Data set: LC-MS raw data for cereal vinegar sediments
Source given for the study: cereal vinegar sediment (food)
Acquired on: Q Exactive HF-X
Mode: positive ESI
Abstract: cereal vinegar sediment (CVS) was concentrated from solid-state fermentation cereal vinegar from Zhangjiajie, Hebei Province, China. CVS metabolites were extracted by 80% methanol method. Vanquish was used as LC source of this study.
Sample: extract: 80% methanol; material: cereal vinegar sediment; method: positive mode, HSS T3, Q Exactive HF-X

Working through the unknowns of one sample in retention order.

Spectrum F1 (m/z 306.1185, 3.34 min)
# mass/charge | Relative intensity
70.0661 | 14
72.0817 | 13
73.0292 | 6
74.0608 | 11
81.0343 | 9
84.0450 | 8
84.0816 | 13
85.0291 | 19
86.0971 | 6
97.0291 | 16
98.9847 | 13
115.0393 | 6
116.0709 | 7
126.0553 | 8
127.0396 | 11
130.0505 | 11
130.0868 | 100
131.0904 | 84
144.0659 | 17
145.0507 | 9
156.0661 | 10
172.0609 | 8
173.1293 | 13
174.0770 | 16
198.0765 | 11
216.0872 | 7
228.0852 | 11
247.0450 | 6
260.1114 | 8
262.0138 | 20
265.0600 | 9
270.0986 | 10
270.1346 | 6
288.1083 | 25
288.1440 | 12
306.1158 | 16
C12H20NO8+; most likely C12H19NO8 as [M+H]+. No structure assigned.
Peak formulas, by exact mass: 70.0661 = C4H8N+; 72.0817 = C4H10N+; 73.0292 = C3H5O2+; 74.0608 = C3H8NO+; 81.0343 = C5H5O+; 84.0450 = C4H6NO+; 84.0816 = C5H10N+; 85.0291 = C4H5O2+; 86.0971 = C5H12N+; 97.0291 = C5H5O2+; 115.0393 = C5H7O3+; 116.0709 = C5H10NO2+; 126.0553 = C6H8NO2+; 127.0396 = C6H7O3+; 130.0505 = C5H8NO3+; 130.0868 = C6H12NO2+; 144.0659 = C6H10NO3+; 145.0507 = C6H9O4+; 156.0661 = C7H10NO3+; 172.0609 = C7H10NO4+; 174.0770 = C7H12NO4+; 198.0765 = C9H12NO4+; 216.0872 = C9H14NO5+ (C3H6O3 lost); 270.0986 = C12H16NO6+ (2 H2O lost); 288.1083 = C12H18NO7+ (H2O lost)

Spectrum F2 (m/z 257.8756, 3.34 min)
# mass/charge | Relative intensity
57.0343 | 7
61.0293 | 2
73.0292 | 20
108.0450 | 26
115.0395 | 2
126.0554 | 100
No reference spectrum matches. No formula scored well. Low-mass fragments fit 57.0343 C3H5O+.

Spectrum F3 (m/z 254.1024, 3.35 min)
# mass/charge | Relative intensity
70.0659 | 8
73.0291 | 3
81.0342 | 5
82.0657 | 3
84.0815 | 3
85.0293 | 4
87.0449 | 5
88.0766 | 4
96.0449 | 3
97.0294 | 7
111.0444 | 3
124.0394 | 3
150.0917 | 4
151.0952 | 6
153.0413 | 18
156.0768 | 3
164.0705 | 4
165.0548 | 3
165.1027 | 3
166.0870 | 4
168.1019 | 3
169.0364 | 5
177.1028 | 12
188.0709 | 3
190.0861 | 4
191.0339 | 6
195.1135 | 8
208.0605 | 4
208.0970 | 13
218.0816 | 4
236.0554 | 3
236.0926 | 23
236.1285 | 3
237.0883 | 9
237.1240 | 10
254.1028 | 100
Tentative composition C12H16NO5+.
Peak formulas, by exact mass: 70.0659 = C4H8N+; 73.0291 = C3H5O2+; 81.0342 = C5H5O+; 82.0657 = C5H8N+; 84.0815 = C5H10N+; 85.0293 = C4H5O2+; 87.0449 = C4H7O2+; 88.0766 = C4H10NO+; 96.0449 = C5H6NO+; 97.0294 = C5H5O2+; 111.0444 = C6H7O2+; 124.0394 = C6H6NO2+; 150.0917 = C9H12NO+; 164.0705 = C9H10NO2+ (C3H6O3 lost); 165.0548 = C9H9O3+ (C3H7NO2 lost); 166.0870 = C9H12NO2+ (C3H4O3 lost); 168.1019 = C9H14NO2+ (C3H2O3 lost); 188.0709 = C11H10NO2+ (CH6O3 lost); 191.0339 = C10H7O4+ (C2H9NO lost); 208.0605 = C10H10NO4+ (C2H6O lost); 208.0970 = C11H14NO3+ (CH2O2 lost); 218.0816 = C12H12NO3+ (2 H2O lost); 236.0926 = C12H14NO4+ (H2O lost); 254.1028 = C12H16NO5+ (precursor)

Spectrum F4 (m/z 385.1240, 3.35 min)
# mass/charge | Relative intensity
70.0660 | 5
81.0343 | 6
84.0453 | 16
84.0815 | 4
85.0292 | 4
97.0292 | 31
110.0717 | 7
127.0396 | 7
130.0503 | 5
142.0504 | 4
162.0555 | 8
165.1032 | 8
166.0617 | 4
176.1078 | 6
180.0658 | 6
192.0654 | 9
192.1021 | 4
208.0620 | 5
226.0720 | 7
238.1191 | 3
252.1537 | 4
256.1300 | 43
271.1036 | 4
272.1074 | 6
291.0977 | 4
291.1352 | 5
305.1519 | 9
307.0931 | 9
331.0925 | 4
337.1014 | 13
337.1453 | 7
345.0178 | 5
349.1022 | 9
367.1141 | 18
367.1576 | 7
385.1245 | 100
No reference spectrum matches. No formula scored well. Low-mass fragments fit 165.1032 C9H13N2O+, 142.0504 C6H8NO3+, 130.0503 C5H8NO3+, 127.0396 C6H7O3+, 110.0717 C5H8N3+, 97.0292 C5H5O2+, 85.0292 C4H5O2+, 84.0815 C5H10N+, 84.0453 C4H6NO+, 81.0343 C5H5O+, 70.0660 C4H8N+.

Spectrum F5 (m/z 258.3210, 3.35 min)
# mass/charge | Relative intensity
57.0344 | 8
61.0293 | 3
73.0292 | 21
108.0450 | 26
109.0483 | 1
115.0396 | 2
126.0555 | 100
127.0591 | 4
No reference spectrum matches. No formula scored well. Low-mass fragments fit 57.0344 C3H5O+.

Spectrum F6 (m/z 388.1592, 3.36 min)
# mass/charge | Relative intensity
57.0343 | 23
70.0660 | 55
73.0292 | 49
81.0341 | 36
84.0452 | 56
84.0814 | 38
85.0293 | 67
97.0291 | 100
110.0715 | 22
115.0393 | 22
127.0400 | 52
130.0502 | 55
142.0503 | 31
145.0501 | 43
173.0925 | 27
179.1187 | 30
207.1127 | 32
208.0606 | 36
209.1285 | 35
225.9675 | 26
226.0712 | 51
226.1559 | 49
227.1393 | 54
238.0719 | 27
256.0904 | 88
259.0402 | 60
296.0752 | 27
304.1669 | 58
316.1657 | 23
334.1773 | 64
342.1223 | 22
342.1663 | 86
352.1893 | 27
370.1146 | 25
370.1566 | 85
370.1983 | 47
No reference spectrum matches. No formula scored well. Low-mass fragments fit 173.0925 C7H13N2O3+, 145.0501 C6H9O4+, 142.0503 C6H8NO3+, 130.0502 C5H8NO3+, 127.0400 C6H7O3+, 115.0393 C5H7O3+, 110.0715 C5H8N3+, 97.0291 C5H5O2+, 85.0293 C4H5O2+, 84.0814 C5H10N+, 84.0452 C4H6NO+, 81.0341 C5H5O+, 73.0292 C3H5O2+, 70.0660 C4H8N+, 57.0343 C3H5O+.

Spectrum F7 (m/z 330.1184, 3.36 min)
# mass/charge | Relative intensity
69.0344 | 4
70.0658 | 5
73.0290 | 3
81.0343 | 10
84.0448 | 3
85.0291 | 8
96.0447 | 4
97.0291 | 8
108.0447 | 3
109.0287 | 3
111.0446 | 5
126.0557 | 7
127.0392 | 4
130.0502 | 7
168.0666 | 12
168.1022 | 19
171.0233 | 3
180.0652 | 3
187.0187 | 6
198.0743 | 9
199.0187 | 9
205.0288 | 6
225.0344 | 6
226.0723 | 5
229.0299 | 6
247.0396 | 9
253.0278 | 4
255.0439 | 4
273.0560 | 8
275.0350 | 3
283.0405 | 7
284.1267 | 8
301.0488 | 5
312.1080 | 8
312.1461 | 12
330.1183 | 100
Tentative composition C14H20NO8+.
Peak formulas, by exact mass: 69.0344 = C4H5O+; 70.0658 = C4H8N+; 73.0290 = C3H5O2+; 81.0343 = C5H5O+; 84.0448 = C4H6NO+; 85.0291 = C4H5O2+; 96.0447 = C5H6NO+; 97.0291 = C5H5O2+; 108.0447 = C6H6NO+; 109.0287 = C6H5O2+; 111.0446 = C6H7O2+; 126.0557 = C6H8NO2+; 127.0392 = C6H7O3+; 130.0502 = C5H8NO3+; 168.0666 = C8H10NO3+; 168.1022 = C9H14NO2+; 226.0723 = C10H12NO5+; 312.1080 = C14H18NO7+ (H2O lost); 330.1183 = C14H20NO8+ (precursor)

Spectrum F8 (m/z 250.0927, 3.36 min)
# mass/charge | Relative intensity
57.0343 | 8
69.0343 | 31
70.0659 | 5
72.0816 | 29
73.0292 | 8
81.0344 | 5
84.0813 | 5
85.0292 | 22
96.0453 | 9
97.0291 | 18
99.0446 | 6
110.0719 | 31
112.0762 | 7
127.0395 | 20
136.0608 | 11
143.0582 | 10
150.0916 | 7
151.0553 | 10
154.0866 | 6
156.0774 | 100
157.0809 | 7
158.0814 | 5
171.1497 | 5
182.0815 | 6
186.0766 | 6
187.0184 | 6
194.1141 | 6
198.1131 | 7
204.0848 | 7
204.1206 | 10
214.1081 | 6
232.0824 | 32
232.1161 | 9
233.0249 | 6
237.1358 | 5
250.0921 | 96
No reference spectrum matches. No formula scored well. Losses from the precursor: H2O to 232.0824. Low-mass fragments fit 156.0774 C6H10N3O2+, 127.0395 C6H7O3+, 112.0762 C6H10NO+, 110.0719 C5H8N3+, 99.0446 C5H7O2+, 97.0291 C5H5O2+, 96.0453 C5H6NO+, 85.0292 C4H5O2+, 81.0344 C5H5O+, 73.0292 C3H5O2+, 72.0816 C4H10N+, 69.0343 C4H5O+, 57.0343 C3H5O+.

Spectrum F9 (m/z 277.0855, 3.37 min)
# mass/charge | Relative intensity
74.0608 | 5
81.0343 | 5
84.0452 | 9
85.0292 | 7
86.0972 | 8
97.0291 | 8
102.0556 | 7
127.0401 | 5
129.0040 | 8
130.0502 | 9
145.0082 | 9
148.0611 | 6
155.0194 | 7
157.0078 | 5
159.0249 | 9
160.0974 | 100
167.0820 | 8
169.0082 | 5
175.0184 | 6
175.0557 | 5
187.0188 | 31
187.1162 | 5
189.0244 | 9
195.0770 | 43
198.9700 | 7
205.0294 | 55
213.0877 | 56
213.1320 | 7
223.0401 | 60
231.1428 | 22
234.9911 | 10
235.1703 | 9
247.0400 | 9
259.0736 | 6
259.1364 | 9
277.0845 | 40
Tentative composition C10H17N2O5S+.
Peak formulas, by exact mass: 74.0608 = C3H8NO+; 81.0343 = C5H5O+; 84.0452 = C4H6NO+; 85.0292 = C4H5O2+; 86.0972 = C5H12N+; 97.0291 = C5H5O2+; 102.0556 = C4H8NO2+; 127.0401 = C6H7O3+; 130.0502 = C5H8NO3+; 145.0082 = C4H5N2O2S+; 148.0611 = C5H10NO4+; 157.0078 = C5H5N2O2S+; 160.0974 = C7H14NO3+; 167.0820 = C8H11N2O2+; 175.0184 = C5H7N2O3S+; 187.0188 = C6H7N2O3S+ (C4H10O2 lost); 195.0770 = C9H11N2O3+ (CH6O2S lost); 205.0294 = C6H9N2O4S+ (C4H8O lost); 213.0877 = C9H13N2O4+ (CH4OS lost); 223.0401 = C6H11N2O5S+ (C4H6 lost); 247.0400 = C8H11N2O5S+ (C2H6 lost); 277.0845 = C10H17N2O5S+ (precursor)

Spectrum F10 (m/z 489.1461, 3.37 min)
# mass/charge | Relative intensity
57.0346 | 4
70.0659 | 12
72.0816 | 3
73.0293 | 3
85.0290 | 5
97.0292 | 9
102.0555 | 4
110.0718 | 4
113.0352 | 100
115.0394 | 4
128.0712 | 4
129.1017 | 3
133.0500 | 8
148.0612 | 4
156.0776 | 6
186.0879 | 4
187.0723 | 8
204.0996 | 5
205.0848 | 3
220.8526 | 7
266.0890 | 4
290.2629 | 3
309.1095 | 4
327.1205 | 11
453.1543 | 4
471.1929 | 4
Tentative composition C18H25N4O12+.
Peak formulas, by exact mass: 70.0659 = C4H8N+; 85.0290 = C4H5O2+; 97.0292 = C5H5O2+; 113.0352 = C4H5N2O2+; 133.0500 = C5H9O4+; 156.0776 = C6H10N3O2+; 186.0879 = C7H12N3O3+; 187.0723 = C7H11N2O4+; 204.0996 = C7H14N3O4+; 309.1095 = C14H17N2O6+; 327.1205 = C14H19N2O7+

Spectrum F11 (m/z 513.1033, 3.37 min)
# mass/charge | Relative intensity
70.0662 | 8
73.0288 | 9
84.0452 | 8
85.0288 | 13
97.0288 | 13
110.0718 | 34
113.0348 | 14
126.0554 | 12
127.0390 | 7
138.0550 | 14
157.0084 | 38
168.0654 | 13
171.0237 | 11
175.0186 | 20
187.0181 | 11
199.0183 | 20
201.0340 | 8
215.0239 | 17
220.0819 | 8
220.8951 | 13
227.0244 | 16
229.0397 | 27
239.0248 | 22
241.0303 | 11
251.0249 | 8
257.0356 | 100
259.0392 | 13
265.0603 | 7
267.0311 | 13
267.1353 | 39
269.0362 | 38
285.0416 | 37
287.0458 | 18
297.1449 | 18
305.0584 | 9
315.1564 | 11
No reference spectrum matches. No formula scored well. Low-mass fragments fit 126.0554 C6H8NO2+, 113.0348 C4H5N2O2+, 110.0718 C5H8N3+, 97.0288 C5H5O2+, 85.0288 C4H5O2+, 84.0452 C4H6NO+, 73.0288 C3H5O2+.

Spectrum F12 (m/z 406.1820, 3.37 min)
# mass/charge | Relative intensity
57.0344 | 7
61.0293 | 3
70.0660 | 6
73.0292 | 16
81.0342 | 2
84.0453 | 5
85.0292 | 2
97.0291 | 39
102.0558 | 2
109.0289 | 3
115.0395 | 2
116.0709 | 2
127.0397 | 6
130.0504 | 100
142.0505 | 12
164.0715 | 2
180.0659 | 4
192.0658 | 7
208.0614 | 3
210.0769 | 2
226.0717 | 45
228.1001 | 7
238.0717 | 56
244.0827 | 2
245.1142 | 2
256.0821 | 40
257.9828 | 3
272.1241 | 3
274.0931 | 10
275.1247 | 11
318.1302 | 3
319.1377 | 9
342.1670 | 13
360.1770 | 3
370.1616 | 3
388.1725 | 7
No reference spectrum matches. No formula scored well. Losses from the precursor: CH2O2 + H2O to 342.1670. Low-mass fragments fit 142.0505 C6H8NO3+, 130.0504 C5H8NO3+, 127.0397 C6H7O3+, 97.0291 C5H5O2+, 84.0453 C4H6NO+, 73.0292 C3H5O2+, 70.0660 C4H8N+, 57.0344 C3H5O+.

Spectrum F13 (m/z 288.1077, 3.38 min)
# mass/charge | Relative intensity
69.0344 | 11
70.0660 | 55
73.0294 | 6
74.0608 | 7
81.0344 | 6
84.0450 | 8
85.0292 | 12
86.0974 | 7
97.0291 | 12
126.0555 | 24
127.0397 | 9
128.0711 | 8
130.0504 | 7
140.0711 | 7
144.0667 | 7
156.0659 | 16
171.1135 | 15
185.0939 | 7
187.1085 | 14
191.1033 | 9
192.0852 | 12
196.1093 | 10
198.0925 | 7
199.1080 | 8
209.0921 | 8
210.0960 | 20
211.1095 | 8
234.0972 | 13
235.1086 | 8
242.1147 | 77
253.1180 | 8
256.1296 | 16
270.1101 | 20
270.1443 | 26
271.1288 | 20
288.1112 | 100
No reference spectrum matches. No formula scored well. Losses from the precursor: C5H8O4 to 156.0659, C6H10O5 to 126.0555, C8H13NO5 to 85.0292. Low-mass fragments fit 156.0659 C7H10NO3+, 144.0667 C6H10NO3+, 140.0711 C7H10NO2+, 130.0504 C5H8NO3+, 128.0711 C6H10NO2+, 127.0397 C6H7O3+, 126.0555 C6H8NO2+, 97.0291 C5H5O2+, 86.0974 C5H12N+, 85.0292 C4H5O2+, 84.0450 C4H6NO+, 81.0344 C5H5O+, 74.0608 C3H8NO+, 70.0660 C4H8N+, 69.0344 C4H5O+.

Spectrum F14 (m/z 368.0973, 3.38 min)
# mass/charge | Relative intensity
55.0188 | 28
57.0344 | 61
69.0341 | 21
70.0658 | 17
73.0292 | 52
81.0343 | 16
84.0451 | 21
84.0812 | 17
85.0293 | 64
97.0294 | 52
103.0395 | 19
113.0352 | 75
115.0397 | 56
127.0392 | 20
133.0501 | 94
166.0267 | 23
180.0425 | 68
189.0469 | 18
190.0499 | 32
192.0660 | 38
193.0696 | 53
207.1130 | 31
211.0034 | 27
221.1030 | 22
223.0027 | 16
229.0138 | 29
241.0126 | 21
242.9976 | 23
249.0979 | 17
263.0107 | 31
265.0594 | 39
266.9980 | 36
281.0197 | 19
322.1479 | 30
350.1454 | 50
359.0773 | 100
Tentative composition C16H18NO9+.
Peak formulas, by exact mass: 55.0188 = C3H3O+; 57.0344 = C3H5O+; 69.0341 = C4H5O+; 70.0658 = C4H8N+; 73.0292 = C3H5O2+; 81.0343 = C5H5O+; 84.0451 = C4H6NO+; 84.0812 = C5H10N+; 85.0293 = C4H5O2+; 97.0294 = C5H5O2+; 103.0395 = C4H7O3+; 115.0397 = C5H7O3+; 127.0392 = C6H7O3+; 133.0501 = C5H9O4+; 166.0267 = C8H6O4+•; 180.0425 = C9H8O4+•; 190.0499 = C10H8NO3+; 192.0660 = C10H10NO3+; 265.0594 = C12H11NO6+•

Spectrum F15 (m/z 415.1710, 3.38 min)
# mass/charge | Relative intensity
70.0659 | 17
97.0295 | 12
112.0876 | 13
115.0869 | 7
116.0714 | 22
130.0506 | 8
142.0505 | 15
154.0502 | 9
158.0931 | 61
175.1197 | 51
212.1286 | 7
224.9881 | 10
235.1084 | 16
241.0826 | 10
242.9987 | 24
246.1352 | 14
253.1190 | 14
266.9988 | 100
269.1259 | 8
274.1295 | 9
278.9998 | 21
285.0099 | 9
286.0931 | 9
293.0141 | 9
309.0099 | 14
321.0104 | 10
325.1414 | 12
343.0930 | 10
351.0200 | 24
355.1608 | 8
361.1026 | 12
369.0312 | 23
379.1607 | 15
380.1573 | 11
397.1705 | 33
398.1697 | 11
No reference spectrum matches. No formula scored well. Losses from the precursor: C6H10O5 to 253.1190, C6H12O6 to 235.1084. Low-mass fragments fit 158.0931 C6H12N3O2+, 142.0505 C6H8NO3+, 130.0506 C5H8NO3+, 116.0714 C5H10NO2+, 115.0869 C5H11N2O+, 112.0876 C5H10N3+, 97.0295 C5H5O2+, 70.0659 C4H8N+.

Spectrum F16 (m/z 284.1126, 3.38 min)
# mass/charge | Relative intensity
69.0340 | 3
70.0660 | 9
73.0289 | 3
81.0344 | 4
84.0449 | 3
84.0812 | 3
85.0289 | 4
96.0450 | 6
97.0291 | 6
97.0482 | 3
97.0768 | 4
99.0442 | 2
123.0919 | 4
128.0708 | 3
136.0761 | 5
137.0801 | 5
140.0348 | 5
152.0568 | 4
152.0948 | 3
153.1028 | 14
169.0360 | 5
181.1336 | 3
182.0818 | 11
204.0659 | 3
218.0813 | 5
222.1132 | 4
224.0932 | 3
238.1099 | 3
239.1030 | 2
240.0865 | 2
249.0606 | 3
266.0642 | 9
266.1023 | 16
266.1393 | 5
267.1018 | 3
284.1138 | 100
Tentative composition C13H18NO6+. A better scan would help confirm this.
Peak formulas, by exact mass: 69.0340 = C4H5O+; 70.0660 = C4H8N+; 73.0289 = C3H5O2+; 81.0344 = C5H5O+; 84.0449 = C4H6NO+; 84.0812 = C5H10N+; 85.0289 = C4H5O2+; 96.0450 = C5H6NO+; 97.0291 = C5H5O2+; 99.0442 = C5H7O2+; 128.0708 = C6H10NO2+; 136.0761 = C8H10NO+; 140.0348 = C6H6NO3+; 152.0568 = C4H10NO5+; 182.0818 = C9H12NO3+; 204.0659 = C11H10NO3+ (C2H8O3 lost); 218.0813 = C12H12NO3+ (CH6O3 lost); 222.1132 = C12H16NO3+ (CH2O3 lost); 224.0932 = C11H14NO4+ (C2H4O2 lost); 284.1138 = C13H18NO6+ (precursor)
